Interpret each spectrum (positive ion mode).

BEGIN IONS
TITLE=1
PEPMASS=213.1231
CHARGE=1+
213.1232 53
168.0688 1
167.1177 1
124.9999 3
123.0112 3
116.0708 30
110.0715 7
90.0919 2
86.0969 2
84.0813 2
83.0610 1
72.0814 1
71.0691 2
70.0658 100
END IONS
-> [M+H]+ of C10H16N2O3; probably Pro-Pro, O=C(O)C1CCCN1C(=O)C1CCCN1 or a near isomer. Class: Carboxylic acids and derivatives. Retention time: 374 s. Collision energy 35.
Peak assignments: 70.0658 C4H8N+; 116.0708 C5H10NO2+ (loss of C5H7NO); 213.1232 precursor
Chance of each structure for C10H16N2O3 [M+H]+: Pro-Pro, O=C(O)C1CCCN1C(=O)C1CCCN1 (73%); other (27%)

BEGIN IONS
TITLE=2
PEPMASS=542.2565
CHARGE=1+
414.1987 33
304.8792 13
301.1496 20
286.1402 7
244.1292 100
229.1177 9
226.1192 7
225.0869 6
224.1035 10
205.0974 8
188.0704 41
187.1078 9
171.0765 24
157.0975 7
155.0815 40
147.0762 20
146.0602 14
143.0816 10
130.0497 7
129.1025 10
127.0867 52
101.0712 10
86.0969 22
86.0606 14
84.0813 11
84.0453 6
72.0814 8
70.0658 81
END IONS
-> Fragments with one fitting formula: 171.0765 C7H11N2O3+, 157.0975 C7H13N2O2+, 147.0762 C5H11N2O3+, 143.0816 C6H11N2O2+, 130.0497 C5H8NO3+, 129.1025 C6H13N2O+, 127.0867 C6H11N2O+, 101.0712 C4H9N2O+, 86.0969 C5H12N+, 86.0606 C4H8NO+, 84.0813 C5H10N+, 72.0814 C4H10N+, 70.0658 C4H8N+. Commonly read as 86.0969 (leucine or isoleucine immonium), 70.0658 (proline immonium), though other structures fit. Retention time: 365 s. Collision energy 35.

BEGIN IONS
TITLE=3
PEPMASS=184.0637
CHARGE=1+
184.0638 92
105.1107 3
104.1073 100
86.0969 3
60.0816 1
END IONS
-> Likely choline sulfate, C[N+](C)(C)CCOS(=O)(=O)[O-] (C5H13NO4S, [M+H]+). Class: Organic sulfuric acids and derivatives. Retention time: 367 s. Collision energy 35.
Peak assignments: 104.1073 C5H14NO+ choline; 184.0638 precursor
Chance of each structure for C5H13NO4S [M+H]+: choline sulfate, C[N+](C)(C)CCOS(=O)(=O)[O-] (82%); other (18%)

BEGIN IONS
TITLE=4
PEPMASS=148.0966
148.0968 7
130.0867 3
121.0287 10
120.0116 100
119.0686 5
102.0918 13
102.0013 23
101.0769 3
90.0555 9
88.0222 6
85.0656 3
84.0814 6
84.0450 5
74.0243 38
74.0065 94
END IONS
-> The ion is C6H14NO3+. Some main peaks are unassigned, so the spectrum may be mixed. The spectrum may be mixed. Retention time: 372 s. Collision energy 35.

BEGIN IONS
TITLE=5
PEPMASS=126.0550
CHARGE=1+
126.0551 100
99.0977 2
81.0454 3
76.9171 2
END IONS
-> Ion formula probably C6H8NO2+. Retention time: 373 s. Collision energy 35.

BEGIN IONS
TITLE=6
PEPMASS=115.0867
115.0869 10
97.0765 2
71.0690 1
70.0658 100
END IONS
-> The ion is C5H11N2O+. Retention time: 367 s. Collision energy 35.
Peak assignments: 70.0658 C4H8N+ (loss of CH3NO); 115.0869 precursor
Chance of each structure: Ornithine, NCCCC(N)C(=O)O as [M+H-H2O]+ (30%); prolinamide, NC(=O)C1CCCN1 as [M+H]+ (8%); 3-aminopiperidin-2-one, NC1CCCNC1=O as [M+H]+ (4%); other (58%)

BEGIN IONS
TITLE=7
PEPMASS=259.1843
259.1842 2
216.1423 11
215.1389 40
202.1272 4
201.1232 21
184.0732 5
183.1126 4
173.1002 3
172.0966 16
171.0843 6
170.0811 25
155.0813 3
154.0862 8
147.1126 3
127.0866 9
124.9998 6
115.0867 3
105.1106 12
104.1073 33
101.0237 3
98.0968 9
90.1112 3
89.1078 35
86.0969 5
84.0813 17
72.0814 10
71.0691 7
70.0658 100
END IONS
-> Fragments with one fitting formula: 127.0866 C6H11N2O+, 104.1073 C5H14NO+, 98.0968 C6H12N+, 89.1078 C4H13N2+, 84.0813 C5H10N+, 72.0814 C4H10N+, 70.0658 C4H8N+. Commonly read as 104.1073 (choline), 84.0813 (lysine or pipecolate immonium), 70.0658 (proline immonium), though other structures fit. Retention time: 369 s. Collision energy 35.

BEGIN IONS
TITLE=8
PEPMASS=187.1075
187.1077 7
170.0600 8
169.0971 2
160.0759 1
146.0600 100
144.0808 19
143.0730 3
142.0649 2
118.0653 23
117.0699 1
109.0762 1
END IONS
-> Ion formula probably C8H15N2O3+. A better scan would help confirm this. Some main peaks are unassigned, so the spectrum may be mixed. Retention time: 372 s. Collision energy 35.

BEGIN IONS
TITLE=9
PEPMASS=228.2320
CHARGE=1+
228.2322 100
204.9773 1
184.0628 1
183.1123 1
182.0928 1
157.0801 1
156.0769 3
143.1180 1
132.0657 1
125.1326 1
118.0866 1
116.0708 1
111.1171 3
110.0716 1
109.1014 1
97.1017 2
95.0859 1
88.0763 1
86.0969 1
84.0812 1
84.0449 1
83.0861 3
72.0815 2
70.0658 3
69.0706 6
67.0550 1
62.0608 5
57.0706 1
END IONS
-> Ion C14H30NO+, likely [M+H]+ of C14H29NO; structure open. Retention time: 370 s. Collision energy 35.
Peak assignments: 57.0706 C4H9+; 62.0608 C2H8NO+; 67.0550 C5H7+; 69.0706 C5H9+; 70.0658 C4H8N+; 72.0815 C4H10N+; 83.0861 C6H11+; 84.0812 C5H10N+; 86.0969 C5H12N+; 88.0763 C4H10NO+; 95.0859 C7H11+; 97.1017 C7H13+; 109.1014 C8H13+; 111.1171 C8H15+; 125.1326 C9H17+; 228.2322 precursor
Chance of each structure for C14H29NO [M+H]+: 2-(dodec-1-enylamino)ethanol, CCCCCCCCCCC=CNCCO (11%); 2-(cyclododecylamino)ethanol, OCCNC1CCCCCCCCCCC1 (8%); other (81%)

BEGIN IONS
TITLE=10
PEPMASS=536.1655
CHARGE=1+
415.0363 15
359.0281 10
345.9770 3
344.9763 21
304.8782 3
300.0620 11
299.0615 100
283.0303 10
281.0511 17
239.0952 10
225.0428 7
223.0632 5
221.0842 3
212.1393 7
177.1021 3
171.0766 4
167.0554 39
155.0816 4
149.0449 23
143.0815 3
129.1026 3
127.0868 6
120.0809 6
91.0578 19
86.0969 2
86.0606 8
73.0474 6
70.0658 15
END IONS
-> Fragments with one fitting formula: 149.0449 C5H9O5+, 127.0868 C6H11N2O+, 120.0809 C8H10N+, 86.0606 C4H8NO+, 70.0658 C4H8N+. Commonly read as 70.0658 (proline immonium), though other structures fit. Retention time: 371 s. Collision energy 35.

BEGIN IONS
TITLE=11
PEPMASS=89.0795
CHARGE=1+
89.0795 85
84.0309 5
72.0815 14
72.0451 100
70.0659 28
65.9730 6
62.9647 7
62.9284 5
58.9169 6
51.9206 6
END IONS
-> Not annotated. The spectrum may be mixed. Retention time: 371 s. Collision energy 35.

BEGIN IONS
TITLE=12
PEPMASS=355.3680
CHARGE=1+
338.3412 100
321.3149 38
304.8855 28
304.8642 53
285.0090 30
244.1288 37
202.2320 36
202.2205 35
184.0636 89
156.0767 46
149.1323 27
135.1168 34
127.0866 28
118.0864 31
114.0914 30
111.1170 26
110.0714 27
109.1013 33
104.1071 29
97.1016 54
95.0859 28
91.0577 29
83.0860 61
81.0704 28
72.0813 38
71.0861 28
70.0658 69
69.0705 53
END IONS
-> Ion formula probably C22H47N2O+. Retention time: 371 s. Collision energy 35.

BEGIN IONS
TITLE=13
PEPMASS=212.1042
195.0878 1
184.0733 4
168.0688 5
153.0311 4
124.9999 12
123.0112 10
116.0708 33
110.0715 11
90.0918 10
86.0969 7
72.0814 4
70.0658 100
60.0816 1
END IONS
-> Tentative formulas, best first: C7H19NO4P+ 0.69. Assuming C7H19NO4P+: fragments: 184.0733 C5H15NO4P+, 124.9999 C2H6O4P+, 90.0918 C4H12NO+, 86.0969 C5H12N+, 70.0658 C4H8N+. The spectrum may be mixed. Retention time: 365 s. Collision energy 35.

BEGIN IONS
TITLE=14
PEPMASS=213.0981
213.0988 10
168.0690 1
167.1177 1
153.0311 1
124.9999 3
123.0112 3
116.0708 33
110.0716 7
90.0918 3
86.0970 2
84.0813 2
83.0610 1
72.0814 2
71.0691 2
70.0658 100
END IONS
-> Ion formula probably C7H18NO4S+. The selected precursor is its M+1 isotope peak. The spectrum may be mixed. Retention time: 374 s. Collision energy 35.

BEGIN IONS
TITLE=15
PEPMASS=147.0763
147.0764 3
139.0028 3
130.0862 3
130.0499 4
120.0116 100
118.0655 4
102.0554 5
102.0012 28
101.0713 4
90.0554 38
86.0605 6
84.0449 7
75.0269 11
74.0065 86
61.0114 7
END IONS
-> The ion is C5H11N2O3+. A better scan would help confirm this. Some main peaks are unassigned, so the spectrum may be mixed. Retention time: 366 s. Collision energy 35.

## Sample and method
Source: Bacteroides fragilis
Mass spectrometer: Thermo Q-Exactive HF
Strain: ATCC 25285
Method: HILIC-HRMS
Treatment: 13C-labelled inulin tracer
Material: microbial cells
Time: 24 h
Study: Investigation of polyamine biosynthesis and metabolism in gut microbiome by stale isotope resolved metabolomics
